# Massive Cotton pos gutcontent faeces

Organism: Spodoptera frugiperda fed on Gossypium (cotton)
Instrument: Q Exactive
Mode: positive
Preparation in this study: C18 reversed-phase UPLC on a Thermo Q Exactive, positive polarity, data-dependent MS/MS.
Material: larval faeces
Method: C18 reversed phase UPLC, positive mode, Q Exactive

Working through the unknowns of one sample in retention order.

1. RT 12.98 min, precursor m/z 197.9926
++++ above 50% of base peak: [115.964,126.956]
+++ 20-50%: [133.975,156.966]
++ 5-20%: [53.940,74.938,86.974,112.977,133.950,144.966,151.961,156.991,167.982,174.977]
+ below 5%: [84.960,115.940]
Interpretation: Reads as inorganic or metal-containing ion.

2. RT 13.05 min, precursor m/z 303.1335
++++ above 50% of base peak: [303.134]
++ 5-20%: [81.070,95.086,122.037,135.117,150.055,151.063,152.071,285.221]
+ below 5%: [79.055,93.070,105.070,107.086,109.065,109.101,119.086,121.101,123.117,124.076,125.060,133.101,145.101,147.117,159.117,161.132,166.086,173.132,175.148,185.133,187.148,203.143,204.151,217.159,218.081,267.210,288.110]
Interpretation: Tentative formulas, best first: C16H19N2O4+ (90% of fragment height). If right, neutral C16H18N2O4, [M+H]+. By mass alone: 135.117 C10H15+, 95.086 C7H11+, 81.070 C6H9+.

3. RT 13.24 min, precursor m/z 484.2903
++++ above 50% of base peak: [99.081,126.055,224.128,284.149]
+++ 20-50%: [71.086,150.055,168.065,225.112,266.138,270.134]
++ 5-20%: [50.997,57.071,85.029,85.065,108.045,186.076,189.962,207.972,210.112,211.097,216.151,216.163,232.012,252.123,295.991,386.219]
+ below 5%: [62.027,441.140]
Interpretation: Tentative composition C25H42NO8+.

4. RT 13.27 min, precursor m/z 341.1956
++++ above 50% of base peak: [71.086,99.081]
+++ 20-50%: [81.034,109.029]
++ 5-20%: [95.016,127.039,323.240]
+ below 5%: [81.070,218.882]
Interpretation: Tentative composition C18H29O6+. This ion alone may not settle the call.

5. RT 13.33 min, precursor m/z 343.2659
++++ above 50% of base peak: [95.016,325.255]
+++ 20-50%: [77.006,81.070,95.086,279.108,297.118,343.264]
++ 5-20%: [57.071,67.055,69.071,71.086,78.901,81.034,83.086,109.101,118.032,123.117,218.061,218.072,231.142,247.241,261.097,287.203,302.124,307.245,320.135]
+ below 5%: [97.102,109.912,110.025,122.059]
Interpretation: Likely formula C20H38O2S ([M+H]+, ion C20H39O2S+).
Candidates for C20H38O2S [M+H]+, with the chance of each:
- CCCCCC=CCC=CCCCCCCCCS(=O)CCO (in silico), p=18%
- other, p=82%

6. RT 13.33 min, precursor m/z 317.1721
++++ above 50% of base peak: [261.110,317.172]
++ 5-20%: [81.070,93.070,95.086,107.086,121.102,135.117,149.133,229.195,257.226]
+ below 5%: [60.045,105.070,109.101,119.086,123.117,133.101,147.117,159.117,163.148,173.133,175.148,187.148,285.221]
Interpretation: Likely formula C17H26O4 ([M+Na]+, ion C17H26NaO4+).

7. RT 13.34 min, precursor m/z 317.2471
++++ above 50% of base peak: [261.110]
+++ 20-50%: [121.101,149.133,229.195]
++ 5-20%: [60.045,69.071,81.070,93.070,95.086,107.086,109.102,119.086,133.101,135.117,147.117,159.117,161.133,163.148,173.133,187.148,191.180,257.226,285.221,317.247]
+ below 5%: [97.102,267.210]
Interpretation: Ion formula C21H33O2+; adduct and structure open.

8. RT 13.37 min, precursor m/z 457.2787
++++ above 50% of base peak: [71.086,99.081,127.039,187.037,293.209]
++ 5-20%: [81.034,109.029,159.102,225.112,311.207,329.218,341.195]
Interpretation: Tentative composition C24H41O8+.

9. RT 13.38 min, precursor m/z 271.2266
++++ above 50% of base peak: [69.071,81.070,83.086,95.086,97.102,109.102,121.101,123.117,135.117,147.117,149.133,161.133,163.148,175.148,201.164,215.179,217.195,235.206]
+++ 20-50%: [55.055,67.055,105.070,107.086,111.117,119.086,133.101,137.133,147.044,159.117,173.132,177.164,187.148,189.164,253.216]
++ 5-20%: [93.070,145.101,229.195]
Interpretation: Ion formula C16H31O3+; adduct and structure open.

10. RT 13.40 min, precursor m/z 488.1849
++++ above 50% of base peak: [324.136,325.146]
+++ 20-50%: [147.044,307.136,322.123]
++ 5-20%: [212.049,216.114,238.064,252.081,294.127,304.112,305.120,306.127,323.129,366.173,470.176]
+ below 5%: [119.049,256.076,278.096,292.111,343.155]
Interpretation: Tentative formulas, best first: C24H30N3O6S+ (96% of fragment height). Mass differences fit H2O to 470.176.

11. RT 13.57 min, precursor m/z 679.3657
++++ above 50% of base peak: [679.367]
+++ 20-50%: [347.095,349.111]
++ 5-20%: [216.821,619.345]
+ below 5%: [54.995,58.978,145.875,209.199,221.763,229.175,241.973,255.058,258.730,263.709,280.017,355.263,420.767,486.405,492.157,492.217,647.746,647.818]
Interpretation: Tentative composition C34H56NaO12+.

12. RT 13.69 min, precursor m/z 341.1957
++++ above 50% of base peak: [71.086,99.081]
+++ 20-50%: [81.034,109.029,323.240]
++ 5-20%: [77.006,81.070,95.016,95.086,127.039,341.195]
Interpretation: Tentative formulas, best first: C18H29O6+ (71% of fragment height). By mass alone: 99.081 C6H11O+, 81.034 C5H5O+, 71.086 C5H11+.

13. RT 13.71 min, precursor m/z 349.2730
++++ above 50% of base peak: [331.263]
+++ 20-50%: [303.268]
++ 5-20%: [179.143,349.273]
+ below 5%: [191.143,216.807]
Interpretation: Likely formula C22H36O3 ([M+H]+, ion C22H37O3+).

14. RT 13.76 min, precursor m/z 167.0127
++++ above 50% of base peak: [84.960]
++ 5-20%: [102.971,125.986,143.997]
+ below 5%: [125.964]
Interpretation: Reads as inorganic or metal-containing ion.

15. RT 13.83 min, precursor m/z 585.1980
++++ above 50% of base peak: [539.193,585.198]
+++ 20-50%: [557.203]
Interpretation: Tentative formulas, best first: C30H33O12+ (86% of fragment height); C31H29N4O8+ (90% of fragment height).

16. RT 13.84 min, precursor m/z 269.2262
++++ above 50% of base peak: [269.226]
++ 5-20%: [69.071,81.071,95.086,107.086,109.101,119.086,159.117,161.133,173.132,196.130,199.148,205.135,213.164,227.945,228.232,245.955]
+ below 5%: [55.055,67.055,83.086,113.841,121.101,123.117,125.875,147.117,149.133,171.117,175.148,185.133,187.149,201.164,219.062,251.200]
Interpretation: Ion formula C20H29+; adduct and structure open.
